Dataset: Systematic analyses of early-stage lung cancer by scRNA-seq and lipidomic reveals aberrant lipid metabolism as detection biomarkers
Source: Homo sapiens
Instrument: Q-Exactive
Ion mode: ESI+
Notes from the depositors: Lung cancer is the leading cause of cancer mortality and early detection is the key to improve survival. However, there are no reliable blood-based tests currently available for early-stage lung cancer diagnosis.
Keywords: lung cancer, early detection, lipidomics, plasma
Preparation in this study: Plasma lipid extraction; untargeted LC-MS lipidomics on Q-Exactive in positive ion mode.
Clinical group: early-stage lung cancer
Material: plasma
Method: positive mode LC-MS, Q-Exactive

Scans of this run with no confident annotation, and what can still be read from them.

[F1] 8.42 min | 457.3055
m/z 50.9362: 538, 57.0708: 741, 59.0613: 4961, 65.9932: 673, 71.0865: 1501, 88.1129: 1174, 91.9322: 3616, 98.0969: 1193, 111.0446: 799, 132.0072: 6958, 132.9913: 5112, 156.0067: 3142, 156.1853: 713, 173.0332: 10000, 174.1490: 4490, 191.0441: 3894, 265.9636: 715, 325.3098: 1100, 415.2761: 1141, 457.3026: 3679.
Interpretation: Small ions: 98.0969 C6H12N+, 71.0865 C5H11+, 59.0613 C2H7N2+.

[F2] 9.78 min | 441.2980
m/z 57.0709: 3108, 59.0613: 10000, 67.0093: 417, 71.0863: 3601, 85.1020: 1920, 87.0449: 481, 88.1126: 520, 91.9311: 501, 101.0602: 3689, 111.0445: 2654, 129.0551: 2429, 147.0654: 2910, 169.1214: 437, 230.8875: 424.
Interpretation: Ion formula C26H42NaO4+; adduct and structure open. Another ion of the same compound would help confirm this.

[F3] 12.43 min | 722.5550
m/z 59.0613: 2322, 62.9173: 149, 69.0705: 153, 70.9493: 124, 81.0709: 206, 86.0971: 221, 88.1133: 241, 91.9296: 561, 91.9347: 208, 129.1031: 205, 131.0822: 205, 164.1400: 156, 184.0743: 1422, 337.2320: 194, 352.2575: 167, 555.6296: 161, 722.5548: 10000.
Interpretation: Small ions: 88.1133 C5H14N+, 86.0971 C5H12N+, 59.0613 C2H7N2+.
